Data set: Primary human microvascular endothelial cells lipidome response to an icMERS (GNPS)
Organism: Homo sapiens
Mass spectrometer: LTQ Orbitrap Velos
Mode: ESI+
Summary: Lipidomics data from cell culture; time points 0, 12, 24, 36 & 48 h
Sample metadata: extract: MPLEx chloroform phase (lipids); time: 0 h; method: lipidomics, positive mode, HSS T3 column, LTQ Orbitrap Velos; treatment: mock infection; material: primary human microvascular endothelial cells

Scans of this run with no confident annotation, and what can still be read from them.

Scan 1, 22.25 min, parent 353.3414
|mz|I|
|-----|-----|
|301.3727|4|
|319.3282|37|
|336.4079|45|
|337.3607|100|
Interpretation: Best ion formula, uncertain: C23H45O2+. A better scan would help confirm this. Some main peaks are unassigned, so the spectrum may be mixed.

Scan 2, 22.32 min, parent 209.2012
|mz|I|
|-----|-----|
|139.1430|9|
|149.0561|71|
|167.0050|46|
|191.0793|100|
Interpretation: Ion formula C13H25N2+; adduct and structure open. A better scan would help confirm this. Some main peaks are unassigned, so the spectrum may be mixed.

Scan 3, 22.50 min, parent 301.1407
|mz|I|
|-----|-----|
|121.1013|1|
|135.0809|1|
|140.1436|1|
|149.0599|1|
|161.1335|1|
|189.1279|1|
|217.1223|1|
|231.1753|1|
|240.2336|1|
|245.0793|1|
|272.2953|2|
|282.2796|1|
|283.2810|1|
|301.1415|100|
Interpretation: Best ion formula, uncertain: C16H22NaO4+. The call may need more than this one scan.
Annotated peaks: m/z 121.1013 C9H13+ loss of C7H9NaO4 | m/z 135.0809 C9H11O+ loss of C7H11NaO3 | m/z 149.0599 C9H9O2+ loss of C7H13NaO2 | m/z 161.1335 C12H17+ loss of C4H5NaO4 | m/z 189.1279 C13H17O+ loss of C3H5NaO3 | m/z 217.1223 C14H17O2+ loss of C2H5NaO2 | m/z 245.0793 C12H14NaO4+ loss of C4H8 | m/z 301.1415 C16H22NaO4+ (precursor)
Chance of each structure for C16H22O4 [M+Na]+: Dibutyl phthalate, CCCCOC(=O)c1ccccc1C(=O)OCCCC, p=12% | none of these, p=88%

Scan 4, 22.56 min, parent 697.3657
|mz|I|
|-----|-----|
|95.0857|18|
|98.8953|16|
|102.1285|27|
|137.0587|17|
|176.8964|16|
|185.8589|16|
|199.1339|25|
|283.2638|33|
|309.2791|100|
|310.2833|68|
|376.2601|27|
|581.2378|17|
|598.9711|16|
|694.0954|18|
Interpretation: Fragments with one fitting formula: 102.1285 C6H16N+, 95.0857 C7H11+. No formula scored well. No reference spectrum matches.

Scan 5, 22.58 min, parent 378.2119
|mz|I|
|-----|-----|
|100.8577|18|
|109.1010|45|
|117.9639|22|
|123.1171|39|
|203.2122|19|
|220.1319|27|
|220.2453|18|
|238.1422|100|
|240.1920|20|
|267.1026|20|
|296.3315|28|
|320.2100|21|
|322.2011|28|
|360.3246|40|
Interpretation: Fragments with one fitting formula: 123.1171 C9H15+, 109.1010 C8H13+. No formula scored well. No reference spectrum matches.

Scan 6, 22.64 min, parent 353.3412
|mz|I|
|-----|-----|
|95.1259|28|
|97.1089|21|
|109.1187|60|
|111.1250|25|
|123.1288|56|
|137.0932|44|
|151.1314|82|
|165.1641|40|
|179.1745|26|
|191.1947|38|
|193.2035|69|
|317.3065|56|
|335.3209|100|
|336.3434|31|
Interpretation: Ion formula C23H45O2+; adduct and structure open. A better scan would help confirm this. Some main peaks are unassigned, so the spectrum may be mixed.

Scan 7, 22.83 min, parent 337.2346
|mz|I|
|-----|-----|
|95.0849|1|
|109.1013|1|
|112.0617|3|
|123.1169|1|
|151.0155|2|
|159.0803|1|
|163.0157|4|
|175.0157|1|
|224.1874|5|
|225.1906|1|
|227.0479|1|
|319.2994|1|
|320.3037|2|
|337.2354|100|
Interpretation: Ion formula C18H34NaO4+; adduct and structure open. This ion alone may not settle the call.

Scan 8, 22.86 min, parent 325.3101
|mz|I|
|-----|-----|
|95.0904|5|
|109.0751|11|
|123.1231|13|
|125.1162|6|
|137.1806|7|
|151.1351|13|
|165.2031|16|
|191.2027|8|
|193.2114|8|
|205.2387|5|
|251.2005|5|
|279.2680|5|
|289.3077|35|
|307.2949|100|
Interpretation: Ion formula C21H41O2+; adduct and structure open. A better scan would help confirm this.

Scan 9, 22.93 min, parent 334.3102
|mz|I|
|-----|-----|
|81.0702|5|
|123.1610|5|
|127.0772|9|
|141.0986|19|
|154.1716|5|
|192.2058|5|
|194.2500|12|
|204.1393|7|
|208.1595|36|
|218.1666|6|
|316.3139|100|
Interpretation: Ion formula C22H40NO+; adduct and structure open. A better scan would help confirm this. Some main peaks are unassigned, so the spectrum may be mixed.

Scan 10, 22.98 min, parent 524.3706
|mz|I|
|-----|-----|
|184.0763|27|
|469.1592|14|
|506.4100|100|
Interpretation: Ion formula C26H55NO7P+; adduct and structure open. Some main peaks are unassigned, so the spectrum may be mixed.

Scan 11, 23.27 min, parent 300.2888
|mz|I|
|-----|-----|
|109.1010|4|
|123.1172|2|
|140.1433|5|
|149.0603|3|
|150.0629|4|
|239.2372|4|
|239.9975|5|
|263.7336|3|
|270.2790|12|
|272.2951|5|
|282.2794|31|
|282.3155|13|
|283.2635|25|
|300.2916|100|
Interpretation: [M+H]+ of C18H37NO2; a weak lead is Palmitoylethanolamide, CCCCCCCCCCCCCCCC(=O)NCCO or something close to it. Class: Organonitrogen compounds.
Annotated peaks: m/z 109.1010 C8H13+ loss of C10H25NO2 | m/z 123.1172 C9H15+ loss of C9H23NO2 | m/z 140.1433 C9H18N+ loss of C9H20O2 | m/z 239.2372 C16H31O+ loss of C2H7NO | m/z 270.2790 C17H36NO+ loss of CH2O | m/z 272.2951 C17H38NO+ loss of CO | m/z 282.2794 C18H36NO+ loss of H2O | m/z 283.2635 C18H35O2+ loss of NH3 | m/z 300.2916 C18H38NO2+ (precursor)
Chance of each structure for C18H37NO2 [M+H]+: Palmitoylethanolamide, CCCCCCCCCCCCCCCC(=O)NCCO, p=56% | 2-aminoethyl hexadecanoate, CCCCCCCCCCCCCCCC(=O)OCCN, p=3% | none of these, p=41%

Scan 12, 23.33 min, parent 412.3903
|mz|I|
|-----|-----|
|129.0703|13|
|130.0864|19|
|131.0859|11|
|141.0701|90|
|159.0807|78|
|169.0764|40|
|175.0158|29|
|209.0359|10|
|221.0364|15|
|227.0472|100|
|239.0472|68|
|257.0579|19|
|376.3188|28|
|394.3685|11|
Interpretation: Fragments with one fitting formula: 141.0701 C11H9+, 131.0859 C10H11+, 130.0864 C6H12NO2+, 129.0703 C10H9+. No formula scored well. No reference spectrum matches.

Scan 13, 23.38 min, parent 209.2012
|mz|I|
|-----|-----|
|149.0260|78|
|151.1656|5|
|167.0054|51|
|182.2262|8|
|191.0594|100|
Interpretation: Ion formula C13H25N2+; adduct and structure open. A better scan would help confirm this. Some main peaks are unassigned, so the spectrum may be mixed.

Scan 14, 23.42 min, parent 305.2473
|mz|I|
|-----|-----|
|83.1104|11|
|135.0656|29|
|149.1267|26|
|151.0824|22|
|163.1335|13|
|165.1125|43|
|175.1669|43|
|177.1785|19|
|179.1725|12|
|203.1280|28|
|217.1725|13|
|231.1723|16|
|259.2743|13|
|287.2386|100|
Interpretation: Ion formula C20H33O2+; adduct and structure open. Some main peaks are unassigned, so the spectrum may be mixed.

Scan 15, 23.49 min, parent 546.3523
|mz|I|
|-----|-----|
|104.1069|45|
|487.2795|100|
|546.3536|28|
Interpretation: Likely the lipid LPC 18:0 (C26H54NO7P, [M+Na]+).
Annotated peaks: m/z 104.1069 C5H14NO+ | m/z 487.2795 C23H45NaO7P+ loss of C3H9N | m/z 546.3536 C26H54NNaO7P+ (precursor)

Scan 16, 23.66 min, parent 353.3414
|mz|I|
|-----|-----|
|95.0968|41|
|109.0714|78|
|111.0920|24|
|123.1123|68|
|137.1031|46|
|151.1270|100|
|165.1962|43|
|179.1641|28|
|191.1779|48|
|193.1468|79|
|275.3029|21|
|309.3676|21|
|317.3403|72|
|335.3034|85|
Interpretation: Ion formula C23H45O2+; adduct and structure open. A better scan would help confirm this. Some main peaks are unassigned, so the spectrum may be mixed.

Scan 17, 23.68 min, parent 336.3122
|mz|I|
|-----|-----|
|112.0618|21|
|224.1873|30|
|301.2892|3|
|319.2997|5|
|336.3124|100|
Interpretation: Tentatively CC(C)(C)CC(C)(C)Nc1ncnc(NC(C)(C)CC(C)(C)C)n1 (C19H37N5, [M+H]+). Class: Triazines.
Annotated peaks: m/z 224.1873 C11H22N5+ loss of C8H16 | m/z 336.3124 C19H38N5+ (precursor)
Chance of each structure for C19H37N5 [M+H]+: CC(C)(C)CC(C)(C)Nc1ncnc(NC(C)(C)CC(C)(C)C)n1, p=53% | 2-N,4-N-bis(2-ethylhexyl)-1,3,5-triazine-2,4-diamine, CCCCC(CC)CNc1ncnc(NCC(CC)CCCC)n1, p=6% | CCC(C)(C)C(C)(C)Nc1ncnc(NC(C)(C)C(C)(C)CC)n1, p=4% | none of these, p=37%

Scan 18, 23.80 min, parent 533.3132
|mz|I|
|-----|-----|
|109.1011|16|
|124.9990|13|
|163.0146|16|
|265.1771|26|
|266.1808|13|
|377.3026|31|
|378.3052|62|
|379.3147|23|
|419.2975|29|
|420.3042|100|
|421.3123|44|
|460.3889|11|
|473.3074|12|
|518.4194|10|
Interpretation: Fragments with one fitting formula: 109.1011 C8H13+. No formula scored well. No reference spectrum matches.

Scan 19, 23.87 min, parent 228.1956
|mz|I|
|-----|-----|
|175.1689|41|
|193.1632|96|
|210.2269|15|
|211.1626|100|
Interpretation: Best ion formula, uncertain: C13H26NO2+. Some main peaks are unassigned, so the spectrum may be mixed.

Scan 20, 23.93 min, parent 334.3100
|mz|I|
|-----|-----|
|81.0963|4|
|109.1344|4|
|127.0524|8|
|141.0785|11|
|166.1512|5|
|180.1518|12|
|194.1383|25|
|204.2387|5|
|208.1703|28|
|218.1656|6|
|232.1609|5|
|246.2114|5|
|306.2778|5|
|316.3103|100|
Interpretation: Ion formula C22H40NO+; adduct and structure open. A better scan would help confirm this. Some main peaks are unassigned, so the spectrum may be mixed.

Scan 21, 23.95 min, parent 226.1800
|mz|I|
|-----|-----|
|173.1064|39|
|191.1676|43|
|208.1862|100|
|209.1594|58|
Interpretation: Ion formula C13H24NO2+; adduct and structure open. A better scan would help confirm this. Some main peaks are unassigned, so the spectrum may be mixed.

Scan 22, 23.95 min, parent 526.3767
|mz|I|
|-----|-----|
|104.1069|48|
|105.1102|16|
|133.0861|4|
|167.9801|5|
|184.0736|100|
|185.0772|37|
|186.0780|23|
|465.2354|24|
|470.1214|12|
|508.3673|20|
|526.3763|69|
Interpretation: Best ion formula, uncertain: C26H55NO7P+. What was isolated is the M+2 isotope of that ion.

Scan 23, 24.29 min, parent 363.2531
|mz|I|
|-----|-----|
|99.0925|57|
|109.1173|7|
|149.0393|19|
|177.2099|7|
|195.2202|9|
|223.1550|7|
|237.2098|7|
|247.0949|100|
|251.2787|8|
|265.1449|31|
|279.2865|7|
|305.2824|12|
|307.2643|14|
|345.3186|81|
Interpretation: Ion formula C22H35O4+; adduct and structure open. A better scan would help confirm this. Some main peaks are unassigned, so the spectrum may be mixed.

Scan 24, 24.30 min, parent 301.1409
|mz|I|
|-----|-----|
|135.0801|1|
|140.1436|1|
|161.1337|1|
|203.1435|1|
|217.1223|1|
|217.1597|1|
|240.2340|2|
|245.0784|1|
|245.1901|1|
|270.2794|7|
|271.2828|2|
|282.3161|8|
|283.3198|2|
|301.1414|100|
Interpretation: Ion formula C16H22NaO4+; adduct and structure open. This ion alone may not settle the call.

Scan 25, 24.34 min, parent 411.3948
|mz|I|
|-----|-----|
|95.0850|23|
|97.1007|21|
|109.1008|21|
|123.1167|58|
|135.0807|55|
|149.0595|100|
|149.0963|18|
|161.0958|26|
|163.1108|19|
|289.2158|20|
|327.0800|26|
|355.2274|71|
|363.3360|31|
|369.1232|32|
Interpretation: Ion formula C25H51N2O2+; adduct and structure open. This ion alone may not settle the call.

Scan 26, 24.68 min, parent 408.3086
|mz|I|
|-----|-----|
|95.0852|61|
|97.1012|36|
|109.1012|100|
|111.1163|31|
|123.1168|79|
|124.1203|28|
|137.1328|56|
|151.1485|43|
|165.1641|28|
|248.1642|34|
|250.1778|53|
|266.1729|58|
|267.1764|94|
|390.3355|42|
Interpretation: Fragments with one fitting formula: 165.1641 C12H21+, 151.1485 C11H19+, 137.1328 C10H17+, 123.1168 C9H15+, 111.1163 C8H15+, 109.1012 C8H13+, 97.1012 C7H13+, 95.0852 C7H11+. No formula scored well. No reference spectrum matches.

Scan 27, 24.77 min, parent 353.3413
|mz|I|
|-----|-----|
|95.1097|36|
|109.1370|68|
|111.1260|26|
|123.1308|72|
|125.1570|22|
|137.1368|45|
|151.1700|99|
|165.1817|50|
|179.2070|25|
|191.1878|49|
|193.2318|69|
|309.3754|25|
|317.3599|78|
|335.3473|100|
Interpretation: Ion formula C23H45O2+; adduct and structure open. A better scan would help confirm this. Some main peaks are unassigned, so the spectrum may be mixed.

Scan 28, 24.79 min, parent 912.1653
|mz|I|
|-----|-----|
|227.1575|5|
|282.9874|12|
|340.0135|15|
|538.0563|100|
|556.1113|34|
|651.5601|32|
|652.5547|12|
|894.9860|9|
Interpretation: [M+H]+ of C27H44N7O20P3S; a weak lead is 3-Hydroxy-3-methylglutaryl-CoA, CC(O)(CC(=O)O)CC(=O)SCCNC(=O)CCNC(=O)C(O)C(C)(C)COP(=O)(O)OP(=O)(O)OCC1OC(n2cnc3c(N)ncnc32)C(O)C1OP(=O)(O)O or something close to it. Class: Fatty Acyls.
Annotated peaks: m/z 227.1575 C12H23N2S+
Chance of each structure for C27H44N7O20P3S [M+H]+: 3-Hydroxy-3-methylglutaryl-CoA, CC(O)(CC(=O)O)CC(=O)SCCNC(=O)CCNC(=O)C(O)C(C)(C)COP(=O)(O)OP(=O)(O)OCC1OC(n2cnc3c(N)ncnc32)C(O)C1OP(=O)(O)O, p=39% | 3-Hydroxyadipyl-CoA, CC(C)(COP(=O)(O)OP(=O)(O)OCC1OC(n2cnc3c(N)ncnc32)C(O)C1OP(=O)(O)O)C(O)C(=O)NCCC(=O)NCCSC(=O)CC(O)CCC(=O)O, p=7% | 2-hydroxyadipoyl-CoA, CC(C)(COP(=O)(O)OP(=O)(O)OCC1OC(n2cnc3c(N)ncnc32)C(O)C1OP(=O)(O)O)C(O)C(=O)NCCC(=O)NCCSC(=O)C(O)CCCC(=O)O, p=3% | CC(O)(CCC(=O)SCCNC(=O)CCNC(=O)C(O)C(C)(C)COP(=O)(O)OP(=O)(O)OCC1OC(n2cnc3c(N)ncnc32)C(O)C1OP(=O)(O)O)C(=O)O, p=3% | none of these, p=48%

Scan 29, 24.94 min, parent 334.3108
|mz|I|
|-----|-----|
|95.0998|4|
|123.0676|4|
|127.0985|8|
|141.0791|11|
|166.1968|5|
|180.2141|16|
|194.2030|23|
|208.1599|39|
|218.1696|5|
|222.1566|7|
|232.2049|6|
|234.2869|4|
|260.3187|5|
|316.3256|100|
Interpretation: Ion formula C22H40NO+; adduct and structure open. A better scan would help confirm this. Some main peaks are unassigned, so the spectrum may be mixed.
